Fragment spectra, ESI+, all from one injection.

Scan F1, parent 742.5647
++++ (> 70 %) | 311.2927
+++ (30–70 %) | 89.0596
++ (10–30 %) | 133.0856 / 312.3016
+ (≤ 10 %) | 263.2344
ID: Ion C38H80NO12+, likely [M+NH4]+ of C38H76O12; structure open. This scan alone may not settle the call. Eluted at 893 s.
Chance of each structure for C38H76O12 [M+NH4]+: CCCCCCCCCCCCCCCCCC(=O)OCCOCCOCCOCCOCCOCCOCCOCCOCCOCCO 40%; not listed 60%
Annotated peaks: m/z 89.0596 C4H9O2+; m/z 133.0856 C6H13O3+; m/z 311.2927 C20H39O2+

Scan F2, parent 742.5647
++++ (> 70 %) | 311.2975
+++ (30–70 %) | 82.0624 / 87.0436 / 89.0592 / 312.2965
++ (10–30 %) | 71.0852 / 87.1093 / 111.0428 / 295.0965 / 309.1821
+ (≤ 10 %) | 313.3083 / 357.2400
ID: Composition C38H80NO12+; not identified further. This scan alone may not settle the call. Eluted at 893 s.

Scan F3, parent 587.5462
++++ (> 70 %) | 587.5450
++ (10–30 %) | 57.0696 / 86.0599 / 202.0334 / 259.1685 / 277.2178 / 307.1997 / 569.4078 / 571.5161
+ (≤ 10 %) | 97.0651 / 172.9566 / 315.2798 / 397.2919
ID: By mass alone: 97.0651 C6H9O+, 86.0599 C4H8NO+, 57.0696 C4H9+. No formula scored well. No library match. Eluted at 893 s.

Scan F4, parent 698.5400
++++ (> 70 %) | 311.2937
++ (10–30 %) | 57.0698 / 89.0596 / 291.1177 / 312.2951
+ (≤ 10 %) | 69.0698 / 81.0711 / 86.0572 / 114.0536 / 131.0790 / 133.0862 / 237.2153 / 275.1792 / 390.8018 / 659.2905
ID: [M+NH4]+ of C36H72O11; probably CCCCCCCCCCCCCCCCCC(=O)OCCOCCOCCOCCOCCOCCOCCOCCOCCO or a near isomer. Class: Fatty Acyls. Eluted at 894 s.
Chance of each structure for C36H72O11 [M+NH4]+: CCCCCCCCCCCCCCCCCC(=O)OCCOCCOCCOCCOCCOCCOCCOCCOCCO 70%; not listed 30%
Annotated peaks: m/z 57.0698 C4H9+; m/z 69.0698 C5H9+; m/z 89.0596 C4H9O2+; m/z 133.0862 C6H13O3+; m/z 275.1792 C21H23+; m/z 311.2937 C20H39O2+

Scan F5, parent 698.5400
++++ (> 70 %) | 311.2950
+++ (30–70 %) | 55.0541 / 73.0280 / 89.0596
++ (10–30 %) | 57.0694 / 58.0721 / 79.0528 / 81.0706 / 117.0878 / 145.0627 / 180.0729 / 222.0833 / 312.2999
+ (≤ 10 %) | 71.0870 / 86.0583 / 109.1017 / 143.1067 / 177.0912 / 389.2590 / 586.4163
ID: [M+NH4]+ of C36H72O11; a weak lead is CCCCCCCCCCCCCCCCCC(=O)OCCOCCOCCOCCOCCOCCOCCOCCOCCO or something close to it. Eluted at 894 s.
Chance of each structure for C36H72O11 [M+NH4]+: CCCCCCCCCCCCCCCCCC(=O)OCCOCCOCCOCCOCCOCCOCCOCCOCCO 60%; CCCCCCCCCCCCOCCOCCOCCOCCOCCOCCOCCOCCOCCOC(=O)CCCCC 3%; not listed 37%
Annotated peaks: m/z 55.0541 C4H7+; m/z 57.0694 C4H9+; m/z 73.0280 C3H5O2+; m/z 81.0706 C6H9+; m/z 89.0596 C4H9O2+; m/z 109.1017 C8H13+; m/z 143.1067 C8H15O2+; m/z 177.0912 C11H13O2+; m/z 311.2950 C20H39O2+; m/z 586.4163 C28H60NO11+

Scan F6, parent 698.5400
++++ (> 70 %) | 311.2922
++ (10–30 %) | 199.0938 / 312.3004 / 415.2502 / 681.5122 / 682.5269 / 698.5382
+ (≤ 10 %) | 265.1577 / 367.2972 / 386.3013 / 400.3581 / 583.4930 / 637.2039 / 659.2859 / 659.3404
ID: [M+NH4]+ of C36H72O11; a weak lead is CCCCCCCCCCCCCCCCCC(=O)OCCOCCOCCOCCOCCOCCOCCOCCOCCO or something close to it. Class: Fatty Acyls. Eluted at 894 s.
Chance of each structure for C36H72O11 [M+NH4]+: CCCCCCCCCCCCCCCCCC(=O)OCCOCCOCCOCCOCCOCCOCCOCCOCCO 64%; not listed 36%
Annotated peaks: m/z 265.1577 C19H21O+; m/z 311.2922 C20H39O2+; m/z 367.2972 C26H39O+; m/z 583.4930 C35H67O6+; m/z 681.5122 C36H73O11+ (NH3 lost); m/z 698.5382 precursor

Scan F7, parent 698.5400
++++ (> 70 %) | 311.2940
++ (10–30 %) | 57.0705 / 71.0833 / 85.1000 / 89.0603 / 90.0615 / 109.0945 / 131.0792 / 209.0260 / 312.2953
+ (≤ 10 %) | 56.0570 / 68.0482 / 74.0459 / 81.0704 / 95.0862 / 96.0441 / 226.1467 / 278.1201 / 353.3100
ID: [M+NH4]+ of C36H72O11; a weak lead is CCCCCCCCCCCCCCCCCC(=O)OCCOCCOCCOCCOCCOCCOCCOCCOCCO or something close to it. Class: Fatty Acyls. Eluted at 894 s.
Chance of each structure for C36H72O11 [M+NH4]+: CCCCCCCCCCCCCCCCCC(=O)OCCOCCOCCOCCOCCOCCOCCOCCOCCO 66%; not listed 34%
Annotated peaks: m/z 57.0705 C4H9+; m/z 81.0704 C6H9+; m/z 89.0603 C4H9O2+; m/z 95.0862 C7H11+; m/z 311.2940 C20H39O2+

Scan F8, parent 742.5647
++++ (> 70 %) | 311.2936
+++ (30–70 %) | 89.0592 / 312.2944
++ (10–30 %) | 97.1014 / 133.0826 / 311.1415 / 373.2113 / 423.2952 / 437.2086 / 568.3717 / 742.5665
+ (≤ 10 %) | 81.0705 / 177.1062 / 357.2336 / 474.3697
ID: [M+NH4]+ of C38H76O12; a weak lead is CCCCCCCCCCCCCCCCCC(=O)OCCOCCOCCOCCOCCOCCOCCOCCOCCOCCO or something close to it. Class: Fatty Acyls. Eluted at 895 s.
Chance of each structure for C38H76O12 [M+NH4]+: CCCCCCCCCCCCCCCCCC(=O)OCCOCCOCCOCCOCCOCCOCCOCCOCCOCCO 59%; not listed 41%
Annotated peaks: m/z 81.0705 C6H9+; m/z 89.0592 C4H9O2+; m/z 97.1014 C7H13+; m/z 311.2936 C20H39O2+; m/z 373.2113 C18H31NO7+•; m/z 423.2952 C21H43O8+; m/z 742.5665 precursor

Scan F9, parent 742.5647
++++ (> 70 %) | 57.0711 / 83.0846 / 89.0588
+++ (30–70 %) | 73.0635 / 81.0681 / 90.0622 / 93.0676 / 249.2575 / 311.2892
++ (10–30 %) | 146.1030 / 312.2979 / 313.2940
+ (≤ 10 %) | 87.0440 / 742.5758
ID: Tentative composition C38H80NO12+. Eluted at 895 s.

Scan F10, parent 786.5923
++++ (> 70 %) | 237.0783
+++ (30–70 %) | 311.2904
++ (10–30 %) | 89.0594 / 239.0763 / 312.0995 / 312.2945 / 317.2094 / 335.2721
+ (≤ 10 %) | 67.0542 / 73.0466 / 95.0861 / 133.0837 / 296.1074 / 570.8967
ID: By mass alone: 95.0861 C7H11+, 89.0594 C4H9O2+, 67.0542 C5H7+. Commonly read as 89.0594 (polyethylene glycol unit), though other structures fit. No formula scored well. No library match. Eluted at 895 s.

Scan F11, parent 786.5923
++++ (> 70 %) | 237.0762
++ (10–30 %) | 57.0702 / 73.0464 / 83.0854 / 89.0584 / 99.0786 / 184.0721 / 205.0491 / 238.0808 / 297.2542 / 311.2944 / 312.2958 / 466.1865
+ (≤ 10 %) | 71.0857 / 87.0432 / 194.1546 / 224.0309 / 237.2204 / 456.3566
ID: By mass alone: 87.0432 C4H7O2+, 83.0854 C6H11+, 71.0857 C5H11+, 57.0702 C4H9+. No formula scored well. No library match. Eluted at 895 s.

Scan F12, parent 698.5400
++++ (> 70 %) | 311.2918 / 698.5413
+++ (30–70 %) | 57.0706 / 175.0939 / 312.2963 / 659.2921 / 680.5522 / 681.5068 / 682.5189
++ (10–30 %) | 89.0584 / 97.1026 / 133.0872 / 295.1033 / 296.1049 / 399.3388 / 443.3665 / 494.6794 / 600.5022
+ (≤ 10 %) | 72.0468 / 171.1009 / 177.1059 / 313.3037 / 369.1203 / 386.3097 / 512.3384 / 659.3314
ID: Ion C36H76NO11+, likely [M+NH4]+ of C36H72O11; structure open. Eluted at 896 s.

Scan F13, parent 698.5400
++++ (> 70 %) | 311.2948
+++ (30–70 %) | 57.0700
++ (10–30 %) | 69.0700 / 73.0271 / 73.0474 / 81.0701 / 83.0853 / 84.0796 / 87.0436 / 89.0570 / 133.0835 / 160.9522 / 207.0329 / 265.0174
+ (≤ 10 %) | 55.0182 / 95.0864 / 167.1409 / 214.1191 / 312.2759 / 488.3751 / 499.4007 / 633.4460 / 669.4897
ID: Ion C36H76NO11+, likely [M+NH4]+ of C36H72O11; structure open. Eluted at 896 s.
Chance of each structure for C36H72O11 [M+NH4]+: CCCCCCCCCCCCCCCCCC(=O)OCCOCCOCCOCCOCCOCCOCCOCCOCCO 46%; CCCCCCCCCCCCCCCCOCCOCCOCCOCCOCCOCCOCCOCCOCCOC(C)=O 4%; CCCCCCCCCC(=O)OCCOCCOCCOCCOCCOCCOCCOCCOCCOCCCCCCCC 3%; CCCCCCCCCCCCCCCCOCCOCCOCCOCCOCCOCCOCCOCCOCCC(=O)OC 3%; not listed 44%
Annotated peaks: m/z 55.0182 C3H3O+; m/z 57.0700 C4H9+; m/z 69.0700 C5H9+; m/z 81.0701 C6H9+; m/z 83.0853 C6H11+; m/z 87.0436 C4H7O2+; m/z 95.0864 C7H11+; m/z 311.2948 C20H39O2+

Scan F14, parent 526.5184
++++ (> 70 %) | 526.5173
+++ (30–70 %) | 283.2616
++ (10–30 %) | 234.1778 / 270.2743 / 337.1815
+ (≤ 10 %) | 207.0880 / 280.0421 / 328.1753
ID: Tentative composition C33H68NO3+. Eluted at 896 s.

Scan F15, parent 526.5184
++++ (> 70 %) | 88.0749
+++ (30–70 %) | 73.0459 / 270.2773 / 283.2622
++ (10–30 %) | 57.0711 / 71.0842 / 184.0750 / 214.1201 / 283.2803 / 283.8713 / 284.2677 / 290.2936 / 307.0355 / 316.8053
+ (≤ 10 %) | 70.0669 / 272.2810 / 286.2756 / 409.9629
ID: Tentative composition C33H68NO3+. Eluted at 897 s.
Annotated peaks: m/z 88.0749 C4H10NO+; m/z 270.2773 C17H36NO+; m/z 283.2622 C18H35O2+

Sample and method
Listed for the study as a whole: Tolypocladium inflatum, Tolypocladium geodes, Tolypocladium cylindrosporum, Tolypocladium tundrense
Instrument: 6545 Q-TOF LC/MS
Preparation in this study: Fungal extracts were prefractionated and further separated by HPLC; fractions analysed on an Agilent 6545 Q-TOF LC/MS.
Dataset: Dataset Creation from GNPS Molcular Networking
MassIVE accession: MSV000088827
